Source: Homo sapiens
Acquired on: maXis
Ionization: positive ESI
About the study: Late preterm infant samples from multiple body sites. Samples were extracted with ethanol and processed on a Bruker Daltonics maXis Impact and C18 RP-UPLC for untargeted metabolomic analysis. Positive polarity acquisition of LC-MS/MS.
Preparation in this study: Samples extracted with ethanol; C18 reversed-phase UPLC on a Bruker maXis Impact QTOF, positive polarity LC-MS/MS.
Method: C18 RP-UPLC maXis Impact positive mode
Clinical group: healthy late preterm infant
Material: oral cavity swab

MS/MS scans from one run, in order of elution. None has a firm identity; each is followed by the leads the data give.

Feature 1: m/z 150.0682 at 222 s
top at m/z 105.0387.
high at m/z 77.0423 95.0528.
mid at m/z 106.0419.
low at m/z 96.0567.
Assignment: Candidate ion formulas, none certain: C4H12N3OS+, score 0.09.

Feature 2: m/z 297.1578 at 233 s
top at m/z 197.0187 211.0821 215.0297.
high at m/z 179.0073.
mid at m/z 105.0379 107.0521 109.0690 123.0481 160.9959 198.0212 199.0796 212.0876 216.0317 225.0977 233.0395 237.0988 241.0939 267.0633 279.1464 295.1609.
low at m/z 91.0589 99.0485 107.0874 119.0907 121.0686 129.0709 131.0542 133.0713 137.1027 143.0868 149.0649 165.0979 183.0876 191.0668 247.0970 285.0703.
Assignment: Ion formula probably C18H21N2O2+. A better scan would help confirm this. Much of the strong signal is not assigned to this ion.

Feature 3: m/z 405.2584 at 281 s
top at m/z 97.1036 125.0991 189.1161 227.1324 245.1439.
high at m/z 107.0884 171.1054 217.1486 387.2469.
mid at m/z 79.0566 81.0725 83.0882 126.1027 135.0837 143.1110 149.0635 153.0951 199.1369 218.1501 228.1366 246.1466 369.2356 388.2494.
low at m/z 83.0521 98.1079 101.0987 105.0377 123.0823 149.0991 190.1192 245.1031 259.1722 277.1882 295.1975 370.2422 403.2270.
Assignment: Mass differences fit H2O to 387.2469, 2 H2O to 369.2356.

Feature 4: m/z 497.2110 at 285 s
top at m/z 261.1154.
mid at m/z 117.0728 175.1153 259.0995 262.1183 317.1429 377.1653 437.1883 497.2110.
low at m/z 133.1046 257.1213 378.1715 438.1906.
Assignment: Mass differences fit C2H4O2 to 437.1883. Candidate ion formulas, none certain: C27H33N2O5S+, score 0.12.

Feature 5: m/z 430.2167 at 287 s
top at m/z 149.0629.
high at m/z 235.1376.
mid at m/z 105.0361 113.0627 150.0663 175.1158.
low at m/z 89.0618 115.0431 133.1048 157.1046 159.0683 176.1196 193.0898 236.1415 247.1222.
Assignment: Candidate ion formulas, none certain: C23H32N3O3S+, score 0.25.

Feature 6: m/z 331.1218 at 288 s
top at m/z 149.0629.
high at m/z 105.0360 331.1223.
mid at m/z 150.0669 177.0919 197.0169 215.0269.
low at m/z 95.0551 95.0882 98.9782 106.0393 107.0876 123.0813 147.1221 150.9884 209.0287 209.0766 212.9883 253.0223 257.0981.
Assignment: Ion formula probably C18H19O6+. A better scan would help confirm this. Much of the strong signal is not assigned to this ion.

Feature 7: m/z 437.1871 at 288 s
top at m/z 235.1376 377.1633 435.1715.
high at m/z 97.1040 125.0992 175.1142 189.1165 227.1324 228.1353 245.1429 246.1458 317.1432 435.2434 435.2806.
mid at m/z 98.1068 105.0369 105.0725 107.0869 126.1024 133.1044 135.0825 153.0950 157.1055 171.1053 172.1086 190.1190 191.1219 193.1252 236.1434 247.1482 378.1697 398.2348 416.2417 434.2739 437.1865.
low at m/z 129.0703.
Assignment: Mass differences fit C2H4O2 to 377.1633. Fragments with one fitting formula: 107.0869 C8H11+.

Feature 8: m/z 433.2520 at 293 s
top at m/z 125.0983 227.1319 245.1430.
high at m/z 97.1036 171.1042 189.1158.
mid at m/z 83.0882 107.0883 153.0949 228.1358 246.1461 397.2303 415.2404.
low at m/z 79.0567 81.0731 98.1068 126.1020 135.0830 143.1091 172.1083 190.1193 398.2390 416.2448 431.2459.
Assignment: Mass differences fit H2O to 415.2404, 2 H2O to 397.2303. Fragments with one fitting formula: 125.0983 C8H13O+.

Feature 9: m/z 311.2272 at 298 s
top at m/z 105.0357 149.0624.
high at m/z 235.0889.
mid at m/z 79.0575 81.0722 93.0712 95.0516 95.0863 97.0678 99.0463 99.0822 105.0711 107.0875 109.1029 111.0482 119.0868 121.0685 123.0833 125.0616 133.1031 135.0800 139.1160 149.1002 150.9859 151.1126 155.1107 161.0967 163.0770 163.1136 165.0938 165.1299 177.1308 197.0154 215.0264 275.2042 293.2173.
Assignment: Mass differences fit H2O to 293.2173. Fragments with one fitting formula: 125.0616 C7H9O2+, 109.1029 C8H13+, 107.0875 C8H11+, 99.0822 C6H11O+, 95.0863 C7H11+, 93.0712 C7H9+.

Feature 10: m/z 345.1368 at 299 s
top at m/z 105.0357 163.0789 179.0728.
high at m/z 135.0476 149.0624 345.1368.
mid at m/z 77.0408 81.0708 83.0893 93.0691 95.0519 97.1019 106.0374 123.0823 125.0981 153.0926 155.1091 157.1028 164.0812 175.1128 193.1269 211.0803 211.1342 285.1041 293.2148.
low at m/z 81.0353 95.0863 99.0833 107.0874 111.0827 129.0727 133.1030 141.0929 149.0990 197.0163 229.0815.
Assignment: Fragments with one fitting formula: 125.0981 C8H13O+, 123.0823 C8H11O+, 97.1019 C7H13+, 81.0708 C6H9+.

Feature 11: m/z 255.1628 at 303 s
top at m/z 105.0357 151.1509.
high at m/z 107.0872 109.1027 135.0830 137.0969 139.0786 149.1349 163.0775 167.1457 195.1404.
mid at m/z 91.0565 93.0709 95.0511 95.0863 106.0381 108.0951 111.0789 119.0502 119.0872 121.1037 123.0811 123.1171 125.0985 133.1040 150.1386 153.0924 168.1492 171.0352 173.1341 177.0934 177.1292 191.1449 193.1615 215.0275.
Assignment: Mass differences fit C2H4O2 to 195.1404, C6H10O4 to 109.1027. Fragments with one fitting formula: 109.1027 C8H13+, 107.0872 C8H11+, 95.0863 C7H11+, 95.0511 C6H7O+, 93.0709 C7H9+.

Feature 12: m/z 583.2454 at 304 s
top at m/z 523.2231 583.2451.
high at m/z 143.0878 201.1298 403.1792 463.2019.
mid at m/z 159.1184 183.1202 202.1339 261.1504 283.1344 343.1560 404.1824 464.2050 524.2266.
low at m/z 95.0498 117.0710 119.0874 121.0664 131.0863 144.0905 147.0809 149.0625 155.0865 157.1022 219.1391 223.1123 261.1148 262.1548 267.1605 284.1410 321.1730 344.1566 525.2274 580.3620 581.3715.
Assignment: Ion formula probably C28H39O13+. A better scan would help confirm this. (p = 0.69).
Peaks: m/z 95.0498 C6H7O+ | m/z 155.0865 C12H11+ | m/z 157.1022 C12H13+ | m/z 159.1184 C12H15+ | m/z 201.1298 C14H17O+ | m/z 219.1391 C14H19O2+ | m/z 261.1504 C16H21O3+ | m/z 283.1344 C18H19O3+ | m/z 343.1560 C20H23O5+ | m/z 463.2019 C24H31O9+ | m/z 523.2231 C26H35O11+ | m/z 583.2451 C28H39O13+ precursor

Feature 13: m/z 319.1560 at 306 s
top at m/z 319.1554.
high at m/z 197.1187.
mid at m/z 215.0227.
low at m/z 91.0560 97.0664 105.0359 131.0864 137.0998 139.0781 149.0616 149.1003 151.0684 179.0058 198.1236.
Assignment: Ion C16H24NaO5+, likely [M+Na]+ of C16H24O5; structure open. A better scan would help confirm this. (p = 0.86).
Chance of each structure for C16H24O5 [M+Na]+: 2-[2-(2-propoxyethoxy)ethoxy]ethyl benzoate, CCCOCCOCCOCCOC(=O)c1ccccc1 (in silico): 11% | 2-[2-(2-propan-2-yloxyethoxy)ethoxy]ethyl benzoate, CC(C)OCCOCCOCCOC(=O)c1ccccc1: 10% | other: 79%
Peaks: m/z 91.0560 C7H7+ | m/z 97.0664 C6H9O+ | m/z 131.0864 C10H11+ | m/z 149.0616 C9H9O2+ | m/z 197.1187 C11H17O3+ | m/z 319.1554 C16H24NaO5+ precursor

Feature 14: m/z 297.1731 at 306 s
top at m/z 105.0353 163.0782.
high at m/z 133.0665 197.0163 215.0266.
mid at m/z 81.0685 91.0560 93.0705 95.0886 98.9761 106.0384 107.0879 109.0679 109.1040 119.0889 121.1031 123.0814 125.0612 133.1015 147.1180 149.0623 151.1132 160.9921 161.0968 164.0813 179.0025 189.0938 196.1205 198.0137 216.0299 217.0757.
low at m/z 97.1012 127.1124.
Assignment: Ion formula probably C16H25O5+. This ion alone may not settle the call. Much of the strong signal is not assigned to this ion.

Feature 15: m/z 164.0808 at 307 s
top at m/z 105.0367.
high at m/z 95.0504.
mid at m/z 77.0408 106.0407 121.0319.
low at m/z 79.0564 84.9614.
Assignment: Ion formula probably C10H11O2+. The selected precursor is its M+1 isotope peak.
